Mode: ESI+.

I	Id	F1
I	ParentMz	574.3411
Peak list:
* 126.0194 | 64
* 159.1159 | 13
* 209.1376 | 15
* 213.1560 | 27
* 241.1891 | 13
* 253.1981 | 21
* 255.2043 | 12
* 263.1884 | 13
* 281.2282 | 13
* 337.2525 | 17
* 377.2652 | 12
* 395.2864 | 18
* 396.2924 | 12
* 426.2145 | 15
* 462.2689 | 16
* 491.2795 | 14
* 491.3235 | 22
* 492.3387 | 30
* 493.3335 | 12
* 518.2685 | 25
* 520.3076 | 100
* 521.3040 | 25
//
Ion formula probably C29H52NO8S+. (p = 0.54). RT = 4.6 min.
Fragment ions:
- 520.3076 = C29H46NO5S+ loss of 3 H2O
- 491.2795 = C28H43O5S+ loss of CH9NO3
- 426.2145 = C18H36NO8S+
- 377.2652 = C23H37O4+
- 337.2525 = C21H37OS+
- 281.2282 = C18H33S+
- 253.1981 = C16H29S+
- 209.1376 = C9H21O5+
- 159.1159 = C12H15+

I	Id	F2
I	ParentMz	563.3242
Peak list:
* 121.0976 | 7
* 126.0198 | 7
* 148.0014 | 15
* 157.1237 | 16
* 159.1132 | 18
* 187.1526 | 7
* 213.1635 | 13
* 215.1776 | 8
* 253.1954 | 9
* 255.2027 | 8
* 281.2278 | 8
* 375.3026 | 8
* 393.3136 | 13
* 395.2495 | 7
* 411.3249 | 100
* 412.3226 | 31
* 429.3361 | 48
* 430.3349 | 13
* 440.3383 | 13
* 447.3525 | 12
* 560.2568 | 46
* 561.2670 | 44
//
Ion formula probably C28H51O9S+. A better scan would help confirm this. RT = 4.7 min

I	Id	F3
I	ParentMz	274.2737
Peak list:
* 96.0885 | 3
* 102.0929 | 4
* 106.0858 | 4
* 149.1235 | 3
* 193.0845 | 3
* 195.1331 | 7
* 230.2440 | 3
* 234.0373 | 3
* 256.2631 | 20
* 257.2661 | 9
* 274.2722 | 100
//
Ion formula C16H36NO2+; adduct and structure open. A better scan would help confirm this. RT = 4.8 min

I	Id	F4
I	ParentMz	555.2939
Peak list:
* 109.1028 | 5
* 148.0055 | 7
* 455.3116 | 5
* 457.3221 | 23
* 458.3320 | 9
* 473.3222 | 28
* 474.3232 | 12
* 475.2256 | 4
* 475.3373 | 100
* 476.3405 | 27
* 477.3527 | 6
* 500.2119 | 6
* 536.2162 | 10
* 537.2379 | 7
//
Tentatively CC(CCCC(C)(O)COS(=O)(=O)O)C1CCC2C3C(O)CC4CC(O)CCC4(C)C3CC(O)C12C or a related isomer (C27H48O8S, [M+Na]+). (p = 0.69). RT = 4.8 min.
Fragment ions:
- 475.3373 = C27H48NaO5+ loss of SO3
- 473.3222 = C27H46NaO5+ loss of H2O3S

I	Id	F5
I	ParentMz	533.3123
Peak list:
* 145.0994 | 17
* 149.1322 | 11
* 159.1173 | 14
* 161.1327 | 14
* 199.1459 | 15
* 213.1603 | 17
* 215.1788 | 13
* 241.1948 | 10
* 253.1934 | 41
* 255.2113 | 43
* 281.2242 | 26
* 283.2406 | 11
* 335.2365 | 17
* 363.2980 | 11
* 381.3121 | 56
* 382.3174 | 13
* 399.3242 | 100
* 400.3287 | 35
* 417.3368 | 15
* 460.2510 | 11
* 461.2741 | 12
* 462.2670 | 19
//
Ion formula C27H49O8S+; adduct and structure open. RT = 4.8 min

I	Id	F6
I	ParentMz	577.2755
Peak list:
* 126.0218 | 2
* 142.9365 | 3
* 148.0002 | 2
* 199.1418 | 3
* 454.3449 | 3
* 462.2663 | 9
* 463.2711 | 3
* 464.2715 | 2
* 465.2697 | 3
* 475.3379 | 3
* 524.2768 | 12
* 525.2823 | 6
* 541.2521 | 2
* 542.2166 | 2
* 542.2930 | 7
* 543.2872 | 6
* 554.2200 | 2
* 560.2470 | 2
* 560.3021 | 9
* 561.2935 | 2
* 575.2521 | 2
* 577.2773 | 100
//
Mass differences fit NH3 to 560.2470, H2S to 543.2872, 2 H2O to 541.2521. No formula scored well. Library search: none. RT = 4.9 min

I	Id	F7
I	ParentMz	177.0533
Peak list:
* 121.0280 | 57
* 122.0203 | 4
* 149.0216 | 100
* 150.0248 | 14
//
Tentatively Monoethyl phthalate, CCOC(=O)c1ccccc1C(=O)O (C10H10O4, [M+H-H2O]+). (p = 0.60). RT = 4.9 min.
Fragment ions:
- 149.0216 = C8H5O3+ loss of C2H4
- 121.0280 = C7H5O2+ loss of C3H4O
Structure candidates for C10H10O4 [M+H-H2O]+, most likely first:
- Monoethyl phthalate, CCOC(=O)c1ccccc1C(=O)O (0.60)
- something else (0.40)

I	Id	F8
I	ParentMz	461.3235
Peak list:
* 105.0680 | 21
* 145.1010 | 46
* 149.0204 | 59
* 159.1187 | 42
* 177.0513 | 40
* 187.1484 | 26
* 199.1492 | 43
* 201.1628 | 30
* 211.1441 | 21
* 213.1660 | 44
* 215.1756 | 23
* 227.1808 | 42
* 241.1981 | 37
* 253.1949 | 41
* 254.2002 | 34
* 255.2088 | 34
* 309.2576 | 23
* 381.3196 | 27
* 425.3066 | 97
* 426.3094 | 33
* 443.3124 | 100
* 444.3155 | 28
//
Ion formula C28H45O5+; adduct and structure open. RT = 4.9 min

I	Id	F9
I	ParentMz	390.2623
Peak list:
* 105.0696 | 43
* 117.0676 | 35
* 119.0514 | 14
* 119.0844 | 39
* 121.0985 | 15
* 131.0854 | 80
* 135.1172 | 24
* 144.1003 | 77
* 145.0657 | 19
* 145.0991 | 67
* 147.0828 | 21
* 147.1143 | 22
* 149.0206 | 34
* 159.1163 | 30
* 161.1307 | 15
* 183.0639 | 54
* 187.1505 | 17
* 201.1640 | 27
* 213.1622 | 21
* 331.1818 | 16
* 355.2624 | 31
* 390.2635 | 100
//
Ion formula C23H36NO4+; adduct and structure open. RT = 5.0 min

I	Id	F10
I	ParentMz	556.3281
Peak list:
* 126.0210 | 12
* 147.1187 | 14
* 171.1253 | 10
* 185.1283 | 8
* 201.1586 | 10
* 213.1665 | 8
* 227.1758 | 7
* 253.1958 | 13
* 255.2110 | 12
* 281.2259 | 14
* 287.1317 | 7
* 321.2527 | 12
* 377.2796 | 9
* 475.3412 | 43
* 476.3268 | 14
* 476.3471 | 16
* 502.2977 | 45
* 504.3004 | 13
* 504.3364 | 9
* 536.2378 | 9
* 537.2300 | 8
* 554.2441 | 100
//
Ion formula probably C29H50NO7S+. Likely class: Steroids and steroid derivatives. (p = 0.79). RT = 5.0 min.
Fragment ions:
- 502.2977 = C29H44NO4S+ loss of 3 H2O
- 475.3412 = C29H47O5+ loss of H3NO2S
- 377.2796 = C27H37O+
- 281.2259 = C21H29+
- 255.2110 = C19H27+
- 253.1958 = C16H29S+
- 213.1665 = C13H25S+
- 147.1187 = C8H19S+
- 126.0210 = C2H8NO3S+

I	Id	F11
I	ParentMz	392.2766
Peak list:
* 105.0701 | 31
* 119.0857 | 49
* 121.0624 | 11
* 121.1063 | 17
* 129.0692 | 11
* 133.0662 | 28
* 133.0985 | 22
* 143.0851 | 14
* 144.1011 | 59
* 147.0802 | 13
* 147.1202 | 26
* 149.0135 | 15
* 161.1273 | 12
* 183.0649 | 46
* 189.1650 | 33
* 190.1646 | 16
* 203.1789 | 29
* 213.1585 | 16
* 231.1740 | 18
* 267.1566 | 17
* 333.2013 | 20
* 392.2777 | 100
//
Mass differences fit C3H9N to 333.2013. Low-mass fragments fit 143.0851 C11H11+, 129.0692 C10H9+, 119.0857 C9H11+, 105.0701 C8H9+. No formula scored well. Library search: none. RT = 5.2 min

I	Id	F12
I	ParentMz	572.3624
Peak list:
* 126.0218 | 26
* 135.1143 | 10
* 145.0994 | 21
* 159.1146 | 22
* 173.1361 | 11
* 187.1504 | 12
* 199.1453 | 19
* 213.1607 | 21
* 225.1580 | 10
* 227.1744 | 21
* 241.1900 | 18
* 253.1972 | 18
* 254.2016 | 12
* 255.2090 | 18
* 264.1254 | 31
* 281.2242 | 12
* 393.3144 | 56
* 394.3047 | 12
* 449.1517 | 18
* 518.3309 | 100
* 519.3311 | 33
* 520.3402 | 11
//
Ion formula C30H54NO7S+; adduct and structure open. A better scan would help confirm this. RT = 5.2 min

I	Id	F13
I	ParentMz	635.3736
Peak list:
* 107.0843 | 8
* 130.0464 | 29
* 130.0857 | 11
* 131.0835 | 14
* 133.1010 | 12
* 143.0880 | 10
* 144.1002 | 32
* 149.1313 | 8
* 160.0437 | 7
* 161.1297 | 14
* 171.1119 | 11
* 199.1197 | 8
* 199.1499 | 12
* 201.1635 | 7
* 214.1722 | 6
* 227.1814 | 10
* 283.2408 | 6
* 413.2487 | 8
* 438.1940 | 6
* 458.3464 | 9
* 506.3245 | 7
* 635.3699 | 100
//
Ion formula probably C33H56NaO10+. A better scan would help confirm this. RT = 5.4 min

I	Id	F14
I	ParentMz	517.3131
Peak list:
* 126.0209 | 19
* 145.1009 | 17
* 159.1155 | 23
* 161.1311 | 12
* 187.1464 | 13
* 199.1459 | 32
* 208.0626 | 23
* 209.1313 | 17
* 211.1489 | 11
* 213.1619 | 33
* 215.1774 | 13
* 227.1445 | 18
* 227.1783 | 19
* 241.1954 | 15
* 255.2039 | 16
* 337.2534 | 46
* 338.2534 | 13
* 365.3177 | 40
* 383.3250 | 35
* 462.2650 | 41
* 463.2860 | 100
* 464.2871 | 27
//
Low-mass fragments fit 161.1311 C12H17+, 159.1155 C12H15+, 145.1009 C11H13+. No formula scored well. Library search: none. RT = 5.4 min

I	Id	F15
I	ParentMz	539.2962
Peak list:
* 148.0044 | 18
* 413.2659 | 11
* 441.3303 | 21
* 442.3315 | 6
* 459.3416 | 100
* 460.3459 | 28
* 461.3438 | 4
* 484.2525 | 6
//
C27H48NaO7S+; most likely C27H48O7S as [M+Na]+. No structure assigned. Likely class: Steroids and steroid derivatives. (p = 0.83). RT = 5.4 min.
Fragment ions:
- 459.3416 = C27H48NaO4+ loss of SO3
- 441.3303 = C27H46NaO3+ loss of H2O4S

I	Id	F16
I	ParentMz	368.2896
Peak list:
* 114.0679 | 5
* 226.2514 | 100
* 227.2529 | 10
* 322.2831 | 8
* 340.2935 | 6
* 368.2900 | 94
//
Ranked ion formulas (unconfirmed): C20H38N3O3+, score 0.72. Top candidate: [M+H]+ of C20H37N3O3. Under C20H38N3O3+: assigned ions: 340.2935 C19H38N3O2+, 322.2831 C19H36N3O+, 226.2514 C15H32N+. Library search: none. RT = 5.7 min

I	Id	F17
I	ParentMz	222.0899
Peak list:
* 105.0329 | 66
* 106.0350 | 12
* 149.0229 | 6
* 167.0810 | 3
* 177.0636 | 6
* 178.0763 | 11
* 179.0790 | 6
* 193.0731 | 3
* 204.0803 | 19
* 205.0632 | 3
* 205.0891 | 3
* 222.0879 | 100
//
Ranked ion formulas (unconfirmed): C15H12NO+, score 0.94. Top candidate: [M+H]+ of C15H11NO. Under C15H12NO+: peaks explained: 205.0632 C15H9O+, 204.0803 C15H10N+, 105.0329 C7H5O+. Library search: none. RT = 5.8 min

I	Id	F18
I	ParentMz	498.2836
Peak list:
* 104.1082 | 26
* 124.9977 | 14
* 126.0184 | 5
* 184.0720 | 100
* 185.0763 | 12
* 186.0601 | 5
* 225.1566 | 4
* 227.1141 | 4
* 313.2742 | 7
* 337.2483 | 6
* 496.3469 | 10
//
Ion formula probably C22H45NO9P+. The call may need more than this one scan. (p = 0.53). RT = 5.9 min.
Fragment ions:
- 337.2483 = C17H38O4P+
- 313.2742 = C19H37O3+
- 184.0720 = C5H15NO4P+
- 126.0184 = C5H4NO3+

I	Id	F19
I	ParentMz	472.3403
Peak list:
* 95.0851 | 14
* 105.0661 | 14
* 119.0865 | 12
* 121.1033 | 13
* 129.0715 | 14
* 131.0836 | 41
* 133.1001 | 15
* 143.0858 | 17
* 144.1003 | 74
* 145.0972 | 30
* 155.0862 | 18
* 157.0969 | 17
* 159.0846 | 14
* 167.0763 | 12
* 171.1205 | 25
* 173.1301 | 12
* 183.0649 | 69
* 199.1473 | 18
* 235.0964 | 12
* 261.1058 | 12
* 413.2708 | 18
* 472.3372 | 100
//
Ion formula probably C29H46NO4+. A better scan would help confirm this. RT = 6.0 min

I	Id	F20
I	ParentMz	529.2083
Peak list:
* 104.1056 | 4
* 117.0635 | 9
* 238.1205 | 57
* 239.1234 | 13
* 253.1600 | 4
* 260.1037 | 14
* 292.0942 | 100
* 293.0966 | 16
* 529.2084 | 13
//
Tentatively Asperphenamate, O=C(NC(COC(=O)C(Cc1ccccc1)NC(=O)c1ccccc1)Cc1ccccc1)c1ccccc1 (C32H30N2O4, [M+Na]+). (p = 0.62). RT = 6.0 min.
Fragment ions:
- 529.2084 = C32H30N2NaO4+ precursor
- 260.1037 = C16H15NNaO+
- 104.1056 = C5H14NO+
Structure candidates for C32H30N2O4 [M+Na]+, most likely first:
- Asperphenamate, O=C(NC(COC(=O)C(Cc1ccccc1)NC(=O)c1ccccc1)Cc1ccccc1)c1ccccc1 (0.62)
- (1-benzamido-1-phenylpropyl) 2-benzamido-2-phenylpropanoate, CCC(NC(=O)c1ccccc1)(OC(=O)C(C)(NC(=O)c1ccccc1)c1ccccc1)c1ccccc1 (0.05)
- something else (0.33)

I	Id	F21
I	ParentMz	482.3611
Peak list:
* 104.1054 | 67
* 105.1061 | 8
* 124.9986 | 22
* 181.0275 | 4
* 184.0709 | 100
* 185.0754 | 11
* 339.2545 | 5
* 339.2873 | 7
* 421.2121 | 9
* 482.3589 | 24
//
Ion formula C24H53NO6P+; adduct and structure open. Much of the strong signal is not assigned to this ion. RT = 6.0 min

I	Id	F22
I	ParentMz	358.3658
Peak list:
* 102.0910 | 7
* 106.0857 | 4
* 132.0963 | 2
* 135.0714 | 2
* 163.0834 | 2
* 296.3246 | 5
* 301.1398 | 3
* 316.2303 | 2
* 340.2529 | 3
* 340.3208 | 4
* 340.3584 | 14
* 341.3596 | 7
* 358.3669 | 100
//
Ion formula C22H48NO2+; adduct and structure open. RT = 6.1 min

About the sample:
Source given for the study: animalia
Mass spectrometer: maXis
Preparation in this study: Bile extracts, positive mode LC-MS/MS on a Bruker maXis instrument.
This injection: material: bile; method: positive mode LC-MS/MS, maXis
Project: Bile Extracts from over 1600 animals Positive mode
Tags: Bile Acids, Animals, Bile Salts
